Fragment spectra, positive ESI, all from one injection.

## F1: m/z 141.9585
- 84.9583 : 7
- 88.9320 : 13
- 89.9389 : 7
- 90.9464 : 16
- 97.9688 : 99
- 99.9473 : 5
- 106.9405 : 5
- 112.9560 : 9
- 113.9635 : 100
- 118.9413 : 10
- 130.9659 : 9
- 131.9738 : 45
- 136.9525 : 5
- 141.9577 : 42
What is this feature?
Likely inorganic or metal-containing ion. tR 14.9 min.

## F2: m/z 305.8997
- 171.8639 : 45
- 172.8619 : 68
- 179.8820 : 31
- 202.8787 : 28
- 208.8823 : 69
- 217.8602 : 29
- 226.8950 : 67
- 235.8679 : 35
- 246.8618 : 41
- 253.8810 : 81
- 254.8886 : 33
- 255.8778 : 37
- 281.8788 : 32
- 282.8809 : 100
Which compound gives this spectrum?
Likely inorganic or metal-containing ion. tR 14.9 min.

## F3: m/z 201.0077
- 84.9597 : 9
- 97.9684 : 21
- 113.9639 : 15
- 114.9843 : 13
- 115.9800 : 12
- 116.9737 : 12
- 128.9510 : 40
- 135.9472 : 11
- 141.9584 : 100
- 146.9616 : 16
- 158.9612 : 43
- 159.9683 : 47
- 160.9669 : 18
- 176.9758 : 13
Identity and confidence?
Likely inorganic or metal-containing ion. tR 14.9 min.

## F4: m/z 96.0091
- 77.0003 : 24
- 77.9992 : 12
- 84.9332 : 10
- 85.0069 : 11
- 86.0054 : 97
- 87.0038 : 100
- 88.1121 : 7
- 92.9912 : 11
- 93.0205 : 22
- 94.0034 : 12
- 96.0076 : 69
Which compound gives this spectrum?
Losses from the precursor: H2O to 77.9992. No confident formula. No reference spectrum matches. tR 14.9 min.

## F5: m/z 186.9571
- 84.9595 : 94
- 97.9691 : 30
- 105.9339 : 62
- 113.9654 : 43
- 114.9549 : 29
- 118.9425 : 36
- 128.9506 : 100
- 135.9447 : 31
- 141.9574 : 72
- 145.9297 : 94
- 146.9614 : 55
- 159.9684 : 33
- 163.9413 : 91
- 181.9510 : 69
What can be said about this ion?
Likely inorganic or metal-containing ion. tR 15.0 min.

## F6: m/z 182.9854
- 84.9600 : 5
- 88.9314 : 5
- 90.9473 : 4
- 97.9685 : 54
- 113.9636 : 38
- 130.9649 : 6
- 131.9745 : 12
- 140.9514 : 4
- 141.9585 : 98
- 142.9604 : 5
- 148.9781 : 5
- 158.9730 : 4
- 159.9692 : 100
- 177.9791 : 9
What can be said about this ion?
Likely inorganic or metal-containing ion. tR 14.9 min.

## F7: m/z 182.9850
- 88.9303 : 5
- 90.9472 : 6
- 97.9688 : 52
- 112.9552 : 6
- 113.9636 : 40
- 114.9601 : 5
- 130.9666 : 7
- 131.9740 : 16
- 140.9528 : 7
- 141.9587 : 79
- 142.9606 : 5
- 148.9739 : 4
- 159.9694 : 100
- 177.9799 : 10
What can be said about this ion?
Likely inorganic or metal-containing ion. tR 14.9 min.

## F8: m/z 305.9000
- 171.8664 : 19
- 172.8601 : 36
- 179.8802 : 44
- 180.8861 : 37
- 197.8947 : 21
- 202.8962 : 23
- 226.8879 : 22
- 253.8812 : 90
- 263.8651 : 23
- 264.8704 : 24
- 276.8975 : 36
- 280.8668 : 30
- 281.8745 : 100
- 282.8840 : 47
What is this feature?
Likely inorganic or metal-containing ion. tR 14.9 min.

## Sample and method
Sample origin: Homo sapiens
Acquired on: maXis 4G
Preparation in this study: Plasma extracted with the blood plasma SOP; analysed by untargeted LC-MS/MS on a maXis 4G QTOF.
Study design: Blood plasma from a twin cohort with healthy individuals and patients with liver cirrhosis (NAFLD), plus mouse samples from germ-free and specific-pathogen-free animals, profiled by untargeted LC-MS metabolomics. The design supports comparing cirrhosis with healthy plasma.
Material: blood plasma
Clinical group: healthy
Dataset: Nobel twin study blood plasma
Keywords: blood, serum, twins, NAFLD, Cirrhosis
MassIVE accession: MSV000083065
